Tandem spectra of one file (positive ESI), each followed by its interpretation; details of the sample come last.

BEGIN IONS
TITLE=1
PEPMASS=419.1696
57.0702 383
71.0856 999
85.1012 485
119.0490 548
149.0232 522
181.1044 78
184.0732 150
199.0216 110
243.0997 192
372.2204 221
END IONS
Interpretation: Ion formula probably C22H27O8+. This ion alone may not settle the call. Confidence 0.75. Elutes at 13.3 min.

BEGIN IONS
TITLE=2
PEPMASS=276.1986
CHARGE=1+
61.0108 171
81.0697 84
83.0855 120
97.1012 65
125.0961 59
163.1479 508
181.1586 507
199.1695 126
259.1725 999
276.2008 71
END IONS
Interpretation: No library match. Ranked ion formulas (unconfirmed): C14H30NO2S+ 0.88. Top candidate: [M+H]+ of C14H29NO2S. Assuming C14H30NO2S+: assigned ions: 259.1725 C14H27O2S+, 199.1695 C12H23O2+, 181.1586 C12H21O+, 163.1479 C12H19+, 83.0855 C6H11+, 61.0108 C2H5S+. Mass differences fit NH3 to 259.1725. Elutes at 13.3 min.

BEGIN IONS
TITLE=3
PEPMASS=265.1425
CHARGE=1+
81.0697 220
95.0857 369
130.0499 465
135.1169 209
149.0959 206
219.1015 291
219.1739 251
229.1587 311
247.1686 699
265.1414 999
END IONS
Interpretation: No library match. No formula scored well. Mass differences fit C2H6O to 219.1015. Fragments with one fitting formula: 149.0959 C10H13O+, 135.1169 C10H15+, 95.0857 C7H11+, 81.0697 C6H9+. Elutes at 13.3 min.

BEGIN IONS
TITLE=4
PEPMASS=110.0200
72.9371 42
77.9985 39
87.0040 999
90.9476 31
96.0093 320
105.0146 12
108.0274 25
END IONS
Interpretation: Probably not a sample metabolite as such: magnesium adduct ion, MgC2H4N3O+. Confidence 0.92. Elutes at 13.3 min.

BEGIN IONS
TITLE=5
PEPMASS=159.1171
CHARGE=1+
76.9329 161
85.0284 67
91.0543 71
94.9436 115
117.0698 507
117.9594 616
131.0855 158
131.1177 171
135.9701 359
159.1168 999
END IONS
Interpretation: Assigned ions: 131.0855 C10H11+, 117.0698 C9H9+, 91.0543 C7H7+. Composition C12H15+; not identified further. Elutes at 13.3 min.

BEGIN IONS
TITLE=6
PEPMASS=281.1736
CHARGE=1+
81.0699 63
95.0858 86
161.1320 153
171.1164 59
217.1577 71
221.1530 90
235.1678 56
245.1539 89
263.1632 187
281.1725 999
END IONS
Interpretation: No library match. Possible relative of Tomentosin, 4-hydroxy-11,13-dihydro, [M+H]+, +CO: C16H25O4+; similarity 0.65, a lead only. Ranked ion formulas (unconfirmed): C16H25O4+ 0.89. Assuming C16H25O4+: main product ions: 263.1632 C16H23O3+, 245.1539 C16H21O2+, 221.1530 C14H21O2+, 217.1577 C15H21O+, 161.1320 C12H17+, 95.0858 C7H11+. Mass differences fit H2O to 263.1632, CH2O2 to 235.1678, C2H4O2 to 221.1530, CH2O2 + H2O to 217.1577. Elutes at 13.3 min.

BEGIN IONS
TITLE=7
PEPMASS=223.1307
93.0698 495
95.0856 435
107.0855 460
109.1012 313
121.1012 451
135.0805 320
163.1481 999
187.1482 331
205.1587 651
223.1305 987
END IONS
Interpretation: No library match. No formula scored well. Fragments with one fitting formula: 109.1012 C8H13+, 95.0856 C7H11+. Elutes at 13.3 min.

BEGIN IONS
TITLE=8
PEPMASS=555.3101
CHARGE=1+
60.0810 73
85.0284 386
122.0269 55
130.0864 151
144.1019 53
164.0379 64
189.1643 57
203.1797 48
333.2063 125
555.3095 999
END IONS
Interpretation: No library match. Ranked ion formulas (unconfirmed): C28H47N2O7S+ 0.14. Fragments with one fitting formula: 144.1019 C7H14NO2+, 130.0864 C6H12NO2+, 85.0284 C4H5O2+, 60.0810 C3H10N+. Often a marker: 85.0284 (the acylcarnitine marker); isomers are possible. Elutes at 13.3 min.

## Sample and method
Sample origin: Homo sapiens
Treatment: smokers
Material: urine
Method: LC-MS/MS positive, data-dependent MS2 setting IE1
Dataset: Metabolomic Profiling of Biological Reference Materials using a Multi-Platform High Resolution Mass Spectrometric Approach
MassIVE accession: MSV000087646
